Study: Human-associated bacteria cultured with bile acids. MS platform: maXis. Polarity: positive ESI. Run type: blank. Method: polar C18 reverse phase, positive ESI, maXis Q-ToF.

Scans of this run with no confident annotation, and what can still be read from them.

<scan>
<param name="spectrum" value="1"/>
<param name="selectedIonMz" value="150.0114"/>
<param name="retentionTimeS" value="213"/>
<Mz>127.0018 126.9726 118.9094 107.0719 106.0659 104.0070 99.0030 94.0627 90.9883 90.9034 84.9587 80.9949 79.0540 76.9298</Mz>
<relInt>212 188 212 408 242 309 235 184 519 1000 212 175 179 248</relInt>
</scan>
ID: Losses from the precursor: CH2O2 to 104.0070. No confident formula. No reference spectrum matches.

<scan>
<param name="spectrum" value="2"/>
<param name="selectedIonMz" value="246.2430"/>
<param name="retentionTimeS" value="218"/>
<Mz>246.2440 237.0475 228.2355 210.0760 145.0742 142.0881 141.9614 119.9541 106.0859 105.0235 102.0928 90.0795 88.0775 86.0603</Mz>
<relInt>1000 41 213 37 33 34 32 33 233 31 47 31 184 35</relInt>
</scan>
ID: Composition C14H32NO2+; not identified further.

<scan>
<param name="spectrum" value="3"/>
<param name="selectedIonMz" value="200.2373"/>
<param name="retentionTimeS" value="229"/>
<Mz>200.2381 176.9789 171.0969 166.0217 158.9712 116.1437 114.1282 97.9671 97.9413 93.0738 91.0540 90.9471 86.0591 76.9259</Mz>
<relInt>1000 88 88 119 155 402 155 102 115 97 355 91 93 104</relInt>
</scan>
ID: Ion formula probably C13H30N+.

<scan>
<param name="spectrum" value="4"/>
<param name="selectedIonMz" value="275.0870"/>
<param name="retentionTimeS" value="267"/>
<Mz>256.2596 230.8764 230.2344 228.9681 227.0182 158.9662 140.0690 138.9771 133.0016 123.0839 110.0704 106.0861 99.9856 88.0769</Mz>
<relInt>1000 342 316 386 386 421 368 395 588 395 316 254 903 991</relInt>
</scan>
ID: Low-mass fragments fit 110.0704 C5H8N3+, 106.0861 C4H12NO2+. No confident formula. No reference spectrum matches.

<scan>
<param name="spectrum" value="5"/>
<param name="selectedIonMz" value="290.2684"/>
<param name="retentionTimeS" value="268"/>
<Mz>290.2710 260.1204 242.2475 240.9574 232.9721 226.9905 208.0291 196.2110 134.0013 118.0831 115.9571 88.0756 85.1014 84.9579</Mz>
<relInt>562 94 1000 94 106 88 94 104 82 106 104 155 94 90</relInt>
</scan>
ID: Ion formula probably C16H36NO3+.
Fragment ions: 85.1014 C6H13+; 88.0756 C4H10NO+; 242.2475 C15H32NO+; 290.2710 C16H36NO3+ precursor

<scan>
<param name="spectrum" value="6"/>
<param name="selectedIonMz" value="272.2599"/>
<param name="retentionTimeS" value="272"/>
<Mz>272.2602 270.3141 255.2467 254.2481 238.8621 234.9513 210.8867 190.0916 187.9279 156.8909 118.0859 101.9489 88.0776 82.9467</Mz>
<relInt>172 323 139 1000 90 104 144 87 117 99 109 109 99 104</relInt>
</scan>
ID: Likely formula C16H33NO2 ([M+H]+, ion C16H34NO2+). This scan alone may not settle the call.
Fragment ions: 118.0859 C5H12NO2+; 254.2481 C16H32NO+; 272.2602 C16H34NO2+ precursor

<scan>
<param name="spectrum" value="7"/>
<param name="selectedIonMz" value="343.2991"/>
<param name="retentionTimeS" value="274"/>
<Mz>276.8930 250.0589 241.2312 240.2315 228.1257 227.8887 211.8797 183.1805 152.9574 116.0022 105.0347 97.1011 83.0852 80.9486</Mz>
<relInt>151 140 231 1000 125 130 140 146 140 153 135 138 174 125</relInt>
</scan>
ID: Low-mass fragments fit 97.1011 C7H13+, 83.0852 C6H11+. No confident formula. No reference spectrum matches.

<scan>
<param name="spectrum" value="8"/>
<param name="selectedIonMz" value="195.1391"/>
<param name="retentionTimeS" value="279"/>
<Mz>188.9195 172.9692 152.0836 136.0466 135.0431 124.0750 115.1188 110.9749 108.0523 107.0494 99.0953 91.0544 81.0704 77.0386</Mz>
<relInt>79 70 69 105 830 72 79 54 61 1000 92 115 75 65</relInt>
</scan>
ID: Likely formula C12H18O2 ([M+H]+, ion C12H19O2+). This scan alone may not settle the call.
Fragment ions: 77.0386 C6H5+; 81.0704 C6H9+; 91.0544 C7H7+; 107.0494 C7H7O+

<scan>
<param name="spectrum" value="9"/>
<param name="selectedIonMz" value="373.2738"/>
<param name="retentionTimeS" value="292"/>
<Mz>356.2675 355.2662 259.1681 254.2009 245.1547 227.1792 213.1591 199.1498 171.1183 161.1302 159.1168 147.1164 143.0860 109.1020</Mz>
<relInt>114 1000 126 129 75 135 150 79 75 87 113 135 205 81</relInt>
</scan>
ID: Composition C24H37O3+; not identified further.

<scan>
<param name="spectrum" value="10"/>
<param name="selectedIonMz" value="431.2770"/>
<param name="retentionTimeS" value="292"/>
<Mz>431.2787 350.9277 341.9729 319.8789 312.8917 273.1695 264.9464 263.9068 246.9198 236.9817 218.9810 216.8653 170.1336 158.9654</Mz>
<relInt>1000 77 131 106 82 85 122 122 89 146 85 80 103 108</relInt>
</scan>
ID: Composition C24H40NaO5+; not identified further. This scan alone may not settle the call.

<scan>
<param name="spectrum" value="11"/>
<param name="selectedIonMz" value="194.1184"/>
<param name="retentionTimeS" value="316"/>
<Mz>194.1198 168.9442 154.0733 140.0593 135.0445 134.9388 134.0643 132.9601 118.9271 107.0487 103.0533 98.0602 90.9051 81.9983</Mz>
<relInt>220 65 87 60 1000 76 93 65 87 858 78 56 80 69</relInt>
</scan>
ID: Composition C11H16NO2+; not identified further. This scan alone may not settle the call.
Possible structures (probability): (4-carboxyphenyl)methyl-trimethylazanium, C[N+](C)(C)Cc1ccc(C(=O)O)cc1 as [M]+: 13%; 2-phenyl-2-(trimethylazaniumyl)acetate, C[N+](C)(C)C(C(=O)[O-])c1ccccc1 as [M+H]+: 3%; C[N+](C)(C)CC(=O)c1ccc(O)cc1 as [M]+ (in silico): 3%; other: 81%
Fragment ions: 98.0602 C5H8NO+; 103.0533 C8H7+; 107.0487 C7H7O+; 135.0445 C8H7O2+; 194.1198 C11H16NO2+ precursor

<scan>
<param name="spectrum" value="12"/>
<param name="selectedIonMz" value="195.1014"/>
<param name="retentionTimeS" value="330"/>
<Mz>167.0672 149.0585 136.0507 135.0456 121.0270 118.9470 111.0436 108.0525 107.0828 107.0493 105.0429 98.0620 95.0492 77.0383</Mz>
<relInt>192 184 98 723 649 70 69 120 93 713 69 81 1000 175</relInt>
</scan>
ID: Likely formula C11H14O3 ([M+H]+, ion C11H15O3+). This scan alone may not settle the call.
Fragment ions: 77.0383 C6H5+; 95.0492 C6H7O+; 107.0493 C7H7O+; 111.0436 C6H7O2+

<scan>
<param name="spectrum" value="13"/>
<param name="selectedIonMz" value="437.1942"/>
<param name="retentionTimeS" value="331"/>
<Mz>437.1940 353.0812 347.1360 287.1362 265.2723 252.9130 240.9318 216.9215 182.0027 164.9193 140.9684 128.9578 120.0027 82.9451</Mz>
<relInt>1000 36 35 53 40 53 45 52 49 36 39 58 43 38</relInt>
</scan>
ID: Ion formula probably C24H30NaO6+. This scan alone may not settle the call.

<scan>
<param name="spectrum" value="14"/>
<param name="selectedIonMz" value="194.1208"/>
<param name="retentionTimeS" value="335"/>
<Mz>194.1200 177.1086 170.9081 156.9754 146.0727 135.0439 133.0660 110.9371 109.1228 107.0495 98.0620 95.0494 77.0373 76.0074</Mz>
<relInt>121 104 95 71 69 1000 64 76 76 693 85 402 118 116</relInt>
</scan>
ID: No confident formula. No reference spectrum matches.

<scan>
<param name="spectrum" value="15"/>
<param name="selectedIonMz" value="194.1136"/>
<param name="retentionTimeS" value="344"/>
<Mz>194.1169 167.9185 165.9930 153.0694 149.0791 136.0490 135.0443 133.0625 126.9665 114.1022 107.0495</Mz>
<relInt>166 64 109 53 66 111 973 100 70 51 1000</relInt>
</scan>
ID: Low-mass fragments fit 114.1022 C5H12N3+. No confident formula. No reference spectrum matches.

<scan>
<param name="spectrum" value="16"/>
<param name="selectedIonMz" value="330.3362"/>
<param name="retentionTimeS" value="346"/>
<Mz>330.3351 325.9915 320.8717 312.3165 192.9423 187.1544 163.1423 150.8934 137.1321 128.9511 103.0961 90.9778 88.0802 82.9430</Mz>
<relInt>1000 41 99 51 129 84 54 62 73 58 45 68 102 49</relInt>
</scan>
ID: Ion formula probably C20H44NO2+. This scan alone may not settle the call.

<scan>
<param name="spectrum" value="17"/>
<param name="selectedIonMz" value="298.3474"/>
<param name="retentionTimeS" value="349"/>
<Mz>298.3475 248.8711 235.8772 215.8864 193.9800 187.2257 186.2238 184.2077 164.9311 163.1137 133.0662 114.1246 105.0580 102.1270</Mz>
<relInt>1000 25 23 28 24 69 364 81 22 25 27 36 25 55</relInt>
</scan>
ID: Composition C20H44N+; not identified further. This scan alone may not settle the call.

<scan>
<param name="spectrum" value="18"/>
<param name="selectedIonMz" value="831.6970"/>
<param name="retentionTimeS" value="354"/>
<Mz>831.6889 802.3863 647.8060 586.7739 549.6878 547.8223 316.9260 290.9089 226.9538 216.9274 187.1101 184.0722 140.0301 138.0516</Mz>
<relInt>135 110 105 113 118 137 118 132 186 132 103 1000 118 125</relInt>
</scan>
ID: Ion formula probably C47H96N2O7P+. This scan alone may not settle the call.

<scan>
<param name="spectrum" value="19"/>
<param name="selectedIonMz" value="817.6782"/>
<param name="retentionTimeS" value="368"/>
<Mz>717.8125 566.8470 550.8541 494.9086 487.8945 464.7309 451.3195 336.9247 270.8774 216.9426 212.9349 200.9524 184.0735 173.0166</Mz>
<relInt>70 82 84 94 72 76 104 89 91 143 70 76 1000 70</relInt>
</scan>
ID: Probably PC O-38:2, C46H90NO7P, as [M+NH4]+.
Fragment ions: 184.0735 C5H15NO4P+; 451.3195 C23H48O6P+

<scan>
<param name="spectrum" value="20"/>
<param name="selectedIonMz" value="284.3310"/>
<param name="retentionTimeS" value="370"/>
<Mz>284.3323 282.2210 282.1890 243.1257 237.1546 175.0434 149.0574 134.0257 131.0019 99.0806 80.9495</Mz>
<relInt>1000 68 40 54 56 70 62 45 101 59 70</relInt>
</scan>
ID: Ion formula probably C19H42N+.

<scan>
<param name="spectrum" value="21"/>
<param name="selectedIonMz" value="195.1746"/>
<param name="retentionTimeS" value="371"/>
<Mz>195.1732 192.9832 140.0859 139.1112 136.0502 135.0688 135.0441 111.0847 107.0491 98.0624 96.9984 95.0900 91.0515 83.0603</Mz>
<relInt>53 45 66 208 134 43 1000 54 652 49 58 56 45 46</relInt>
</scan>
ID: Likely formula C13H22O ([M+H]+, ion C13H23O+). Much of the strong signal is not assigned to this ion.

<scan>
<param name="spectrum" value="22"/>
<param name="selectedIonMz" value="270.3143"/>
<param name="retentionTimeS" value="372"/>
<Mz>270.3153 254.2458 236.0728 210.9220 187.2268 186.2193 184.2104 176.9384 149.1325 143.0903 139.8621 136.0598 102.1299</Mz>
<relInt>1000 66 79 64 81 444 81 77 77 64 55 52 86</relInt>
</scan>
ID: Composition C18H40N+; not identified further. This scan alone may not settle the call.

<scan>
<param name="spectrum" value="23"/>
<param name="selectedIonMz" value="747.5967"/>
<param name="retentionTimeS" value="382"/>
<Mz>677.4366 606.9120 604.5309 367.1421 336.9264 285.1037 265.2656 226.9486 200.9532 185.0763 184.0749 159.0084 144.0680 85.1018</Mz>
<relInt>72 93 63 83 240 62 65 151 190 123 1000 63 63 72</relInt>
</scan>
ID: Ion formula probably C41H84N2O7P+. This scan alone may not settle the call.
Fragment ions: 85.1018 C6H13+; 184.0749 C12H10NO+; 604.5309 C38H70NO4+

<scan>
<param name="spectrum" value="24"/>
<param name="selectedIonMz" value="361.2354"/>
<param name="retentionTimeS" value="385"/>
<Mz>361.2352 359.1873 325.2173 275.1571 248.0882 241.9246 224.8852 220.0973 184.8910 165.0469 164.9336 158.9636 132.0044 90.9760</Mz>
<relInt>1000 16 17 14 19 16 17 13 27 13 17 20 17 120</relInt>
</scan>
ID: Ion formula probably C20H34NaO4+. This scan alone may not settle the call.

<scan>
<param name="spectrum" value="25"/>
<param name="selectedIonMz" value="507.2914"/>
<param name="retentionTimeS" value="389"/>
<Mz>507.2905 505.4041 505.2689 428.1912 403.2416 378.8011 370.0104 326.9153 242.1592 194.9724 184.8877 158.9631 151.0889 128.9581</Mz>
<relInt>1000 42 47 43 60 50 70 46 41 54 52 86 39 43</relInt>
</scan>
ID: Ion formula probably C26H44NaO8+. This scan alone may not settle the call.

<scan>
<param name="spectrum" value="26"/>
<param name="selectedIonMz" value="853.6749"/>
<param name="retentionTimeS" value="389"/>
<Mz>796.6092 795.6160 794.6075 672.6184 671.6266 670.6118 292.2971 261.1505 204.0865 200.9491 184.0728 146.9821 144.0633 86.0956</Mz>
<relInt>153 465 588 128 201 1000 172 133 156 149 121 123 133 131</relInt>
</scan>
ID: A weak lead: SM 42:1;O3, C47H95N2O7P, [M+Na]+. This scan alone may not settle the call.
Fragment ions: 86.0956 C5H12N+; 144.0633 C4H11NNaO3+; 146.9821 C2H5NaO4P+; 292.2971 C18H39NNa+; 794.6075 C44H86NNaO7P+

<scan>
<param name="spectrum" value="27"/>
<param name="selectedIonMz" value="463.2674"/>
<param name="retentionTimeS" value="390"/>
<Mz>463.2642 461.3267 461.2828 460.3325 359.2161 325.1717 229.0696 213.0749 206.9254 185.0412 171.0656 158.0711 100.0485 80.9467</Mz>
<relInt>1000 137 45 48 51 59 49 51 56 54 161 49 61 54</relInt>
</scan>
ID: Ion formula probably C24H40NaO7+. This scan alone may not settle the call.

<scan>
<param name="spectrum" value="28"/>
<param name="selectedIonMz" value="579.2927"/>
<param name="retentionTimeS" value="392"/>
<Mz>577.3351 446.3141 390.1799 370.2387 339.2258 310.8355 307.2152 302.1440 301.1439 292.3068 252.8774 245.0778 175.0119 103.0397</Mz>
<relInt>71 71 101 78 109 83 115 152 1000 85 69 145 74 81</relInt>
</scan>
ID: Ion formula probably C32H44NaO8+.
Fragment ions: 103.0397 C4H7O3+; 245.0778 C12H14NaO4+; 301.1439 C18H21O4+; 390.1799 C23H27NaO4+•

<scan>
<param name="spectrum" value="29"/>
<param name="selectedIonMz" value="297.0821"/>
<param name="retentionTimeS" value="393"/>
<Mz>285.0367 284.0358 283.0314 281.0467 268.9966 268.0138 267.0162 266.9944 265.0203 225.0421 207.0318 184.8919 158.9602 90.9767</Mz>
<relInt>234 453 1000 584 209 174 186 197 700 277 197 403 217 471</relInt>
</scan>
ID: Likely siloxane background ion. This scan alone may not settle the call.
